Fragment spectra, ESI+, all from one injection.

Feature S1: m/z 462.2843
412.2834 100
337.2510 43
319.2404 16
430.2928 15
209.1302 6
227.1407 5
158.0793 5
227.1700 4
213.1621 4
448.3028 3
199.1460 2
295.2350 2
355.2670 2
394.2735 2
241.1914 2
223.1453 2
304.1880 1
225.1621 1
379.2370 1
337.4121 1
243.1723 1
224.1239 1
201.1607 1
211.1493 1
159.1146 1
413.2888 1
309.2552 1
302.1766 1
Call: Ion formula probably C26H40NO6+. tR 0.9 min.

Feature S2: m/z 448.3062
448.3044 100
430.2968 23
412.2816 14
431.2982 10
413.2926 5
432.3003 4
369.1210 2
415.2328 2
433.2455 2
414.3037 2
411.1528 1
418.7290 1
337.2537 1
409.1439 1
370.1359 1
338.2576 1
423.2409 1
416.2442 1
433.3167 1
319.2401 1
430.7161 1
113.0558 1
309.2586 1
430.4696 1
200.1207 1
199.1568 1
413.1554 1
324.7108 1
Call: The ion is C26H42NO5+. This scan alone may not settle the call. tR 1.0 min.

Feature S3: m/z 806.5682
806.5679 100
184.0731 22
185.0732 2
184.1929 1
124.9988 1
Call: Likely the lipid PC 38:6 (C46H80NO8P, [M+H]+). Confidence 0.89. tR 1.2 min.

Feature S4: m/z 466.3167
466.3161 100 C26H44NO6+ (precursor)
448.3052 18 C26H42NO5+ (H2O lost)
430.2949 15 C26H40NO4+ (2 H2O lost)
412.2832 9 C26H38NO3+ (3 H2O lost)
449.3067 7
431.2962 5
413.2863 2
450.3105 1
337.2518 1 C24H33O+
432.2965 1
448.4923 1
430.4761 1
Call: Tentatively glycocholic acid, CC(CCC(=O)NCC(=O)O)C1CCC2C3C(O)CC4CC(O)CCC4(C)C3CC(O)C12C (C26H43NO6, [M+H]+). Likely class: Steroids and steroid derivatives. Confidence 0.57. tR 0.9 min.
Possible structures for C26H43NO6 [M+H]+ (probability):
glycocholic acid, CC(CCC(=O)NCC(=O)O)C1CCC2C3C(O)CC4CC(O)CCC4(C)C3CC(O)C12C, p=0.57
CC(CCC(=O)O)C1CCC2C3C(O)CC4CC(O)CC(C(=O)CN)C4(C)C3CC(O)C12C, p=0.05
CC(CCC(=O)NCC(=O)O)C1CCC2C3(O)CCC4CC(O)CCC4(C)C3CC(O)C12C, p=0.05
glycohyocholic acid, CC(CCC(=O)NCC(=O)O)C1CCC2C3C(O)C(O)C4CC(O)CCC4(C)C3CCC12C, p=0.04
none of these, p=0.29

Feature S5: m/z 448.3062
412.2846 100 C26H38NO3+ (2 H2O lost)
430.2934 66 C26H40NO4+ (H2O lost)
413.2922 56 C26H39NO3+•
448.3020 49 C26H42NO5+ (precursor)
431.3043 36 C26H41NO4+•
337.2512 29 C24H33O+
309.2560 16 C23H33+
414.3060 13
415.2317 13
395.2927 9
432.3073 9
319.2367 9
177.0501 9
413.3912 8
255.2063 7
369.1393 7
415.3143 6
338.2591 6
355.2591 6
433.3064 6
397.2109 5
256.2184 5
445.4704 5
113.0568 5
412.4377 5
418.5081 5
416.2391 4
288.2031 4
Call: The ion is C26H42NO5+. Likely class: Steroids and steroid derivatives. This scan alone may not settle the call. Confidence 0.98. tR 1.0 min.

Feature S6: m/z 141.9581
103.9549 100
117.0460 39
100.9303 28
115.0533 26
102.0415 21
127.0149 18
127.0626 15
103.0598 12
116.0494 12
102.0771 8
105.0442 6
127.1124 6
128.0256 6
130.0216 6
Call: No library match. No confident formula. tR 0.1 min.

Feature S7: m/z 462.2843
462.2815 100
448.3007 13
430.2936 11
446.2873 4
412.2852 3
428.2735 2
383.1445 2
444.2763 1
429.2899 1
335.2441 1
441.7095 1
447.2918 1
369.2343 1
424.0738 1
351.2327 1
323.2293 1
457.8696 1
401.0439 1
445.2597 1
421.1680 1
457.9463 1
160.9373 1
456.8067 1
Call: Ion formula probably C26H40NO6+. This scan alone may not settle the call. tR 0.8 min.

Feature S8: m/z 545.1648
369.1331 100 C21H21O6+
545.1651 63 C27H29O12+ (precursor)
245.0800 30 C14H13O4+
370.1361 25
177.0542 23 C10H9O3+
285.1109 11 C17H17O4+
371.1439 9
175.0744 6 C11H11O2+
246.0834 5
219.0645 4 C12H11O4+
178.0576 3
286.1142 2
161.0587 2
151.0383 2
299.1282 1
372.1485 1
259.0947 1
151.0695 1
Call: [M+H]+ of C27H28O12; probably Curcumin glucuronide, COc1cc(C=CC(=O)CC(=O)C=Cc2ccc(OC3OC(C(=O)O)C(O)C(O)C3O)c(OC)c2)ccc1O or a near isomer. Likely class: Diarylheptanoids. Confidence 0.75. tR 0.8 min.
Possible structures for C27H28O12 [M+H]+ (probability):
Curcumin glucuronide, COc1cc(C=CC(=O)CC(=O)C=Cc2ccc(OC3OC(C(=O)O)C(O)C(O)C3O)c(OC)c2)ccc1O, p=0.75
COc1cc(C=CC(=O)CC(=O)C=Cc2ccc(OC(=O)C(O)C(O)C(O)C(O)C=O)c(OC)c2)ccc1O, p=0.03
COc1cc(C=CC(=O)CC(=O)C=Cc2ccc(O)c(CO)c2)ccc1OC1OC(C(=O)O)C(O)C(O)C1O, p=0.03
none of these, p=0.19

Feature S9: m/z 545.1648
369.1327 100 C21H21O6+
177.0539 80 C10H9O3+
285.1115 61 C17H17O4+
245.0800 43 C14H13O4+
175.0748 28 C11H11O2+
370.1361 26
219.0644 12 C12H11O4+
286.1146 12
161.0590 10 C10H9O2+
178.0572 10
151.0723 8
246.0820 7
151.0380 7 C8H7O3+
299.1277 6 C18H19O4+
371.1396 5
259.0956 5 C15H15O4+
145.0279 4
176.0778 4
253.0855 4
203.0693 3
545.1661 3 C27H29O12+ (precursor)
213.0537 2
162.0619 2
217.0852 2
287.1164 2
179.0659 2
137.0589 2
220.0678 1
Call: [M+H]+ of C27H28O12; probably Curcumin glucuronide, COc1cc(C=CC(=O)CC(=O)C=Cc2ccc(OC3OC(C(=O)O)C(O)C(O)C3O)c(OC)c2)ccc1O or a near isomer. Likely class: Diarylheptanoids. Confidence 0.75. tR 0.8 min.
Possible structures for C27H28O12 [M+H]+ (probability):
Curcumin glucuronide, COc1cc(C=CC(=O)CC(=O)C=Cc2ccc(OC3OC(C(=O)O)C(O)C(O)C3O)c(OC)c2)ccc1O, p=0.75
COc1cc(C=CC(=O)CC(=O)C=Cc2ccc(OC(=O)C(O)C(O)C(O)C(O)C=O)c(OC)c2)ccc1O, p=0.03
COc1cc(C=CC(=O)CC(=O)C=Cc2ccc(O)c(CO)c2)ccc1OC1OC(C(=O)O)C(O)C(O)C1O, p=0.03
none of these, p=0.19

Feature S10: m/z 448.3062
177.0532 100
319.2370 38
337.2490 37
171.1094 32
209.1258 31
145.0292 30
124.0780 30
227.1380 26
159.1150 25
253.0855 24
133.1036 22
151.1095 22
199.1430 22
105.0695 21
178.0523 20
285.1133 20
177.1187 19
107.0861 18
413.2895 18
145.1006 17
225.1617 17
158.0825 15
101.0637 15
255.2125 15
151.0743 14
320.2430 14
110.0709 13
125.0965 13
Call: [M+H-H2O]+ of C26H43NO6; a weak lead is glycocholic acid, CC(CCC(=O)NCC(=O)O)C1CCC2C3C(O)CC4CC(O)CCC4(C)C3CC(O)C12C or something close to it. Some main peaks are unassigned, so the spectrum may be mixed. tR 1.0 min.

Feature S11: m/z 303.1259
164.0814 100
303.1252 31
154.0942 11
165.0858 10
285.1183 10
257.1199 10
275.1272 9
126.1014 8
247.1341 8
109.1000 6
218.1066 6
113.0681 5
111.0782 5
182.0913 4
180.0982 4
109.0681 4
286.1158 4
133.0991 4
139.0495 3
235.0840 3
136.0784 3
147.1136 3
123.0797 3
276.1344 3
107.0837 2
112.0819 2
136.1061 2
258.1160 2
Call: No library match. No confident formula. Mass differences fit CH2O2 to 257.1199. By mass alone: 126.1014 C6H12N3+. tR 0.6 min.

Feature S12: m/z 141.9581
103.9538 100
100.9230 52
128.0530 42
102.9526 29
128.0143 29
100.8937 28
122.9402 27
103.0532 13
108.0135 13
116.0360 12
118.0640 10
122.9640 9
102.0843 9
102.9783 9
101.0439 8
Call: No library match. No confident formula. tR 0.3 min.

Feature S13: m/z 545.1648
177.0541 100 C10H9O3+
285.1111 68 C17H17O4+
161.0592 22 C10H9O2+
175.0750 21 C11H11O2+
151.0732 16
286.1143 15
253.0855 13 C16H13O3+
245.0801 13 C14H13O4+
178.0568 12
369.1324 12 C21H21O6+
145.0276 11 C9H5O2+
151.0367 8
219.0634 7 C12H11O4+
259.0961 4
137.0590 4
203.0686 4
299.1264 4
370.1353 3
254.0869 3
162.0635 3
213.0527 3
176.0789 3
246.0844 2
225.0897 2
287.1155 2
179.0662 2
136.0504 2
117.0334 2
Call: [M+H]+ of C27H28O12; probably Curcumin glucuronide, COc1cc(C=CC(=O)CC(=O)C=Cc2ccc(OC3OC(C(=O)O)C(O)C(O)C3O)c(OC)c2)ccc1O or a near isomer. Likely class: Diarylheptanoids. Confidence 0.73. tR 0.8 min.
Possible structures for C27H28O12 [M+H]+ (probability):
Curcumin glucuronide, COc1cc(C=CC(=O)CC(=O)C=Cc2ccc(OC3OC(C(=O)O)C(O)C(O)C3O)c(OC)c2)ccc1O, p=0.73
COc1cc(C=CC(=O)CC(=O)C=Cc2ccc(OC(=O)C(O)C(O)C(O)C(O)C=O)c(OC)c2)ccc1O, p=0.03
COc1cc(C=CC(=O)CC(=O)C=Cc2ccc(O)c(CO)c2)ccc1OC1OC(C(=O)O)C(O)C(O)C1O, p=0.03
none of these, p=0.21

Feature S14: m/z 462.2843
337.2513 100 C24H33O+
319.2396 78 C24H31+
412.2834 69
209.1310 59 C16H17+
227.1404 38
158.0809 35 C7H12NO3+
213.1623 33 C16H21+
227.1703 30
199.1457 27
211.1465 18 C16H19+
159.1146 15
225.1611 14
295.2326 14
241.1842 14
145.0991 13
133.1001 13 C10H13+
107.0842 12
185.1306 11
157.1004 11 C12H13+
171.1156 10 C13H15+
223.1489 10 C17H19+
119.0841 10
183.1113 10
309.2564 10 C23H33+
135.1173 9 C10H15+
147.1153 9
187.1444 9
229.1578 8 C16H21O+
Call: Likely formula C26H39NO6 ([M+H]+, ion C26H40NO6+). Confidence 0.71. tR 0.9 min.

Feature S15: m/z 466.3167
412.2829 100 C26H38NO3+ (3 H2O lost)
430.2935 82 C26H40NO4+ (2 H2O lost)
413.2864 34
466.3147 30 C26H44NO6+ (precursor)
448.3033 30 C26H42NO5+ (H2O lost)
431.2979 26
337.2500 21 C24H33O+
449.3084 12
319.2414 6 C24H31+
414.2888 6
338.2538 5
432.3021 5
450.3101 3
355.1553 2
435.1126 2
448.4848 1
320.2443 1
431.4788 1
158.0809 1
355.2608 1
213.1617 1
433.3004 1
Call: Tentatively glycocholic acid, CC(CCC(=O)NCC(=O)O)C1CCC2C3C(O)CC4CC(O)CCC4(C)C3CC(O)C12C (C26H43NO6, [M+H]+). Likely class: Steroids and steroid derivatives. Confidence 0.58. tR 0.9 min.
Possible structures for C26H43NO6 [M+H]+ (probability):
glycocholic acid, CC(CCC(=O)NCC(=O)O)C1CCC2C3C(O)CC4CC(O)CCC4(C)C3CC(O)C12C, p=0.58
CC(CCC(=O)O)C1CCC2C3C(O)CC4CC(O)CC(C(=O)CN)C4(C)C3CC(O)C12C, p=0.05
CC(CCC(=O)NCC(=O)O)C1CCC2C3(O)CCC4CC(O)CCC4(C)C3CC(O)C12C, p=0.05
glycohyocholic acid, CC(CCC(=O)NCC(=O)O)C1CCC2C3C(O)C(O)C4CC(O)CCC4(C)C3CCC12C, p=0.04
none of these, p=0.28

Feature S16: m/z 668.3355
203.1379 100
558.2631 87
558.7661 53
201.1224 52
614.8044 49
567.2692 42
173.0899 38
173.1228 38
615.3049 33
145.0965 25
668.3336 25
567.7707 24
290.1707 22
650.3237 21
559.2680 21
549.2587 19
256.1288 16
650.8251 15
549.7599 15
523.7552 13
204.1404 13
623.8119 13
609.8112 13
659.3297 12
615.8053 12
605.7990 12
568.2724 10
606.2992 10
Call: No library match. No confident formula. Mass differences fit H2O to 650.3237. By mass alone: 145.0965 C6H13N2O2+. tR 0.4 min.

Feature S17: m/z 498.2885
462.2680 100 C26H40NO4S+ (2 H2O lost)
480.2782 49 C26H42NO5S+ (H2O lost)
498.2939 36
463.2674 35
481.2791 18
464.2809 17
337.2525 14 C24H33O+
482.2955 13
429.2992 9
411.2819 9
486.5734 7
338.2554 7
483.2804 6
485.9248 5
462.4708 5
355.2632 5 C24H35O2+
486.2498 4
117.0887 4
491.9106 4
445.2942 3
133.0852 3
228.1445 3
465.3201 3
440.9057 3
319.2523 3
155.0698 3
465.2627 3
412.2802 3
Call: Likely formula C26H43NO6S ([M+H]+, ion C26H44NO6S+). Confidence 0.79. tR 0.7 min.

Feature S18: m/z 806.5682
806.5645 100 C46H81NO8P+ (precursor)
184.0717 6
185.0685 1 C8H11NO4+•
Call: Likely formula C46H80NO8P ([M+H]+, ion C46H81NO8P+). Likely class: Glycerophospholipids. This scan alone may not settle the call. Confidence 0.87. tR 0.3 min.

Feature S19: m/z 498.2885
498.2885 100 C26H44NO6S+ (precursor)
480.2760 22 C26H42NO5S+ (H2O lost)
462.2678 18 C26H40NO4S+ (2 H2O lost)
481.2854 7 C26H43NO5S+•
482.2863 6
463.2782 4
464.2740 3
483.2883 2
337.2564 1
483.3435 1
483.1348 1
480.4522 1
460.1426 1
486.5950 1
491.3649 1
477.7563 1
126.0162 1
462.7406 1
319.2343 1
436.2329 1
458.1909 1
393.3739 1
338.2497 1
Call: Likely formula C26H43NO6S ([M+H]+, ion C26H44NO6S+). Confidence 0.87. tR 0.7 min.

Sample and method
Species: Homo sapiens
MS platform: 6520 Quadrupole Time-of-Flight LC/MS
Preparation in this study: Curcumin incubated with human liver microsomes in vitro; analysed by LC-QTOF MS on an Agilent 6520.
Study design: In vitro metabolism of curcumin by human liver microsomes, analysed by LC-MS to detect curcumin metabolites.
Sample metadata: material: human liver microsomes; setting: in vitro incubation; treatment: curcumin
Data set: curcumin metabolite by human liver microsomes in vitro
